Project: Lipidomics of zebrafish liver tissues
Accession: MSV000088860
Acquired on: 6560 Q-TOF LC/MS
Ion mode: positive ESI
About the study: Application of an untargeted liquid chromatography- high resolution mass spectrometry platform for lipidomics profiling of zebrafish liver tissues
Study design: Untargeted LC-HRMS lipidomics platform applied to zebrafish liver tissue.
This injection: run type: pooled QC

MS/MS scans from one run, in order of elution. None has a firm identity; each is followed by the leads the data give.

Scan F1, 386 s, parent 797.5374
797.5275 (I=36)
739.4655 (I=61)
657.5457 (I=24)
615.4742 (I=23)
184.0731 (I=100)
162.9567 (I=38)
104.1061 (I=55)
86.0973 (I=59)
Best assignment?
Low-mass fragments fit 104.1061 C5H14NO+, 86.0973 C5H12N+.

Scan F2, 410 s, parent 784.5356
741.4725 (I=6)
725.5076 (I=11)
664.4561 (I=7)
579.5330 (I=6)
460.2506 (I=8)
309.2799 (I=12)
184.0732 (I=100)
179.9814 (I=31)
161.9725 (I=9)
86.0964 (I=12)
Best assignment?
Tentatively the lipid PC 38:8 (C46H76NO8P, [M+H-H2O]+).
Peaks:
  86.0964 C5H12N+
  184.0732 C5H15NO4P+
  309.2799 C20H37O2+

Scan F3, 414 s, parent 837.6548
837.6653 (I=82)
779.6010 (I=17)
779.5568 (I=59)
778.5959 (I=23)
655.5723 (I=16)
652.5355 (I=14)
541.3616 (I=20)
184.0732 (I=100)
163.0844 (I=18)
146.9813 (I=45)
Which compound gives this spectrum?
Probably PC O-40:6, C48H86NO7P, as [M+NH4]+.
Peaks:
  184.0732 C5H15NO4P+
  541.3616 C30H54O6P+
  778.5959 C45H83N2O6P+•
  779.6010 C45H84N2O6P+ (C3H6O lost)

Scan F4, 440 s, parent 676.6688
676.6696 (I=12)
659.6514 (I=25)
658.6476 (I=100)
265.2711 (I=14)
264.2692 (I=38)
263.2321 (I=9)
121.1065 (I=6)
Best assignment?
Best ion formula, uncertain: C44H86NO3+. Likely class: Sphingolipids.
Peaks:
  264.2692 C18H34N+
  658.6476 C44H84NO2+ (H2O lost)

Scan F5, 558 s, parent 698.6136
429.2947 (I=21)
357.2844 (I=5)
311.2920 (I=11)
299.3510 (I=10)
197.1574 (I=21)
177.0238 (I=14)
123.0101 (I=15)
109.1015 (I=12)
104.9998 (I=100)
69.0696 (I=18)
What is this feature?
Low-mass fragments fit 109.1015 C8H13+, 69.0696 C5H9+.
